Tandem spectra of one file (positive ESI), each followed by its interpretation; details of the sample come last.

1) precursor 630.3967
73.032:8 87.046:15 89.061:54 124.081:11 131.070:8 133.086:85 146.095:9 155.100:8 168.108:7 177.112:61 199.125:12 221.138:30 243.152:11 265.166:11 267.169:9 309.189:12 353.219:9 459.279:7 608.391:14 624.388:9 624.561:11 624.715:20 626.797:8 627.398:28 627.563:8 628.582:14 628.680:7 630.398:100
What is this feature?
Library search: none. No formula scored well. Fragments with one fitting formula: 133.086 C6H13O3+. Elutes at 0.4 min.

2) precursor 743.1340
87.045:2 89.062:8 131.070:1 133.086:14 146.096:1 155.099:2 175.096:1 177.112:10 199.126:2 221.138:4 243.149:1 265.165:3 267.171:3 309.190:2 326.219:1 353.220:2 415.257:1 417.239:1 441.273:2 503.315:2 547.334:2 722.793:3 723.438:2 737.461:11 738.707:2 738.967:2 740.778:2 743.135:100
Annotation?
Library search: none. No formula scored well. Fragments with one fitting formula: 146.096 C10H12N+, 87.045 C4H7O2+. Elutes at 0.4 min.

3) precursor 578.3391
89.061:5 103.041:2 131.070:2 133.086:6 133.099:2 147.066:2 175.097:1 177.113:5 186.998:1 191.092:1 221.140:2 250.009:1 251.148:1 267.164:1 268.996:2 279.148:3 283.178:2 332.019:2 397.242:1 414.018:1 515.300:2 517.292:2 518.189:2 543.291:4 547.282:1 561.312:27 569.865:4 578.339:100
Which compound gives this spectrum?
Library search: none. No formula scored well. Mass differences fit NH3 to 561.312. Fragments with one fitting formula: 133.086 C6H13O3+. Elutes at 0.4 min.

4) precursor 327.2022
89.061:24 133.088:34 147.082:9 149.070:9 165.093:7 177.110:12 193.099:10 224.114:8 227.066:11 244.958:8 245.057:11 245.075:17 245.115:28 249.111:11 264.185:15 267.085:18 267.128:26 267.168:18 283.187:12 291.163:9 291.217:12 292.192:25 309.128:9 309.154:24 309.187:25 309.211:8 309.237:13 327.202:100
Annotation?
Best ion formula, uncertain: C14H31O8+. Elutes at 0.4 min.

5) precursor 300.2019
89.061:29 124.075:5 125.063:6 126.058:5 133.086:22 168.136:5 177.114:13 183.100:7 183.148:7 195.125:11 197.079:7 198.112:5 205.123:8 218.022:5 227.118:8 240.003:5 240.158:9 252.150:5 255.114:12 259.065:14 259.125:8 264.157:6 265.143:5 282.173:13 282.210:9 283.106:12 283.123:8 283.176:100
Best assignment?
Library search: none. No formula scored well. Mass differences fit NH3 to 283.176. Fragments with one fitting formula: 89.061 C4H9O2+. Elutes at 0.5 min.

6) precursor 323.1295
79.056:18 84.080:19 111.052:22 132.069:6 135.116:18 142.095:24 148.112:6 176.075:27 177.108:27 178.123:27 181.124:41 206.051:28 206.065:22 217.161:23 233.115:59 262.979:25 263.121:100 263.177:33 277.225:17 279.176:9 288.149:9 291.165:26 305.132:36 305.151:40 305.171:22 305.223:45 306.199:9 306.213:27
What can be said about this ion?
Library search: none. No formula scored well. Fragments with one fitting formula: 135.116 C10H15+, 84.080 C5H10N+. Elutes at 0.5 min.

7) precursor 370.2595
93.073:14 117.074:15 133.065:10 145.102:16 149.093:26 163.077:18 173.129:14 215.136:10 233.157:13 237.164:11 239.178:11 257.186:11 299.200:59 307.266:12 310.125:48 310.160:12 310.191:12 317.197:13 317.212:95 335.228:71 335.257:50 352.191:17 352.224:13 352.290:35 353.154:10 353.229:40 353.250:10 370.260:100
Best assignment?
Ion formula C20H36NO5+; adduct and structure open. Elutes at 0.5 min.

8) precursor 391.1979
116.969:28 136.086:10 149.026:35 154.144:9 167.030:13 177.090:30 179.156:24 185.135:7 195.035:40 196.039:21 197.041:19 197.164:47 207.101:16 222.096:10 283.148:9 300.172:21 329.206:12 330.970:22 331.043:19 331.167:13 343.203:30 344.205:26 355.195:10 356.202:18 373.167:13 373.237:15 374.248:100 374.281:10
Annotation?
Best ion formula, uncertain: C19H27N4O5+. This spectrum alone may not be enough to confirm it. Elutes at 0.5 min.

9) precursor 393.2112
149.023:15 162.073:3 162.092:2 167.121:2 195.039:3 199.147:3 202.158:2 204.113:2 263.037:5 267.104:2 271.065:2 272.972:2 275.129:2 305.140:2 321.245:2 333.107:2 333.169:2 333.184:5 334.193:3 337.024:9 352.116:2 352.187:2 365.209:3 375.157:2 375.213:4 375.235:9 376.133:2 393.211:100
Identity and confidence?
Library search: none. No formula scored well. Elutes at 0.5 min.

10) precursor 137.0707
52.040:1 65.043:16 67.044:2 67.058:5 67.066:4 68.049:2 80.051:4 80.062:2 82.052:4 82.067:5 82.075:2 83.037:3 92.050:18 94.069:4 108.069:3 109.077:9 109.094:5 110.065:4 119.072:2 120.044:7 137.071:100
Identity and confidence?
Best ion formula, uncertain: C7H9N2O+. This spectrum alone may not be enough to confirm it. Elutes at 0.5 min.

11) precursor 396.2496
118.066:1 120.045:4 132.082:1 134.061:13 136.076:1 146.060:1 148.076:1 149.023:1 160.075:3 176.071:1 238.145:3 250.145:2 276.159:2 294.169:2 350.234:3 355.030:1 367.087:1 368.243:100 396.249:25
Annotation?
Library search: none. Tentative formulas, best first: C20H34N3O5+, score 0.69. Top candidate: [M+H]+ of C20H33N3O5. Assuming C20H34N3O5+: peaks explained: 134.061 C8H8NO+, 120.045 C7H6NO+. Elutes at 0.5 min.

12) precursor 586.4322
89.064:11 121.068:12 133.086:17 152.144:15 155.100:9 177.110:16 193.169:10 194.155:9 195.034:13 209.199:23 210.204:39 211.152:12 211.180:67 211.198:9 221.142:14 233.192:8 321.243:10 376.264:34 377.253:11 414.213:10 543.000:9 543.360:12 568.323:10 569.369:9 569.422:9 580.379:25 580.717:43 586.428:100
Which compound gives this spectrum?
Best ion formula, uncertain: C32H60NO8+. This spectrum alone may not be enough to confirm it. Elutes at 0.7 min.

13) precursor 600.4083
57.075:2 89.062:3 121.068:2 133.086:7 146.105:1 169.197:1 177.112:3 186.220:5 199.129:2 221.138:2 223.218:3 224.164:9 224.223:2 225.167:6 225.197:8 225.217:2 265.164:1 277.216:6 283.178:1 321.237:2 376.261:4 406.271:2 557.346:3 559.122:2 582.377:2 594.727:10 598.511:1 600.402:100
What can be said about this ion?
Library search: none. No formula scored well. Fragments with one fitting formula: 133.086 C6H13O3+. Elutes at 0.7 min.

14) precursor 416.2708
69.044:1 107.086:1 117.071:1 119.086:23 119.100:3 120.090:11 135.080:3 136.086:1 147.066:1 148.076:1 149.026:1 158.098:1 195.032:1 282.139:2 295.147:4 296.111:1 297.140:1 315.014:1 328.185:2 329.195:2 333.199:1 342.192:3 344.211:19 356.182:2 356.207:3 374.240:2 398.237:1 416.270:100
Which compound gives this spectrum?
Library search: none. No formula scored well. Fragments with one fitting formula: 119.086 C9H11+, 107.086 C8H11+. Elutes at 0.7 min.

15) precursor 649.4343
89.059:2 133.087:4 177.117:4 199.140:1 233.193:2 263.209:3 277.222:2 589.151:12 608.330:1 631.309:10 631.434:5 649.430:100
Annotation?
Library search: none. No formula scored well. Fragments with one fitting formula: 133.087 C6H13O3+, 89.059 C4H9O2+. Elutes at 0.8 min.

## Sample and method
Species named by the depositors: Homo sapiens/Rattus norvegicus
Sample: method: QTOF positive mode
Dataset: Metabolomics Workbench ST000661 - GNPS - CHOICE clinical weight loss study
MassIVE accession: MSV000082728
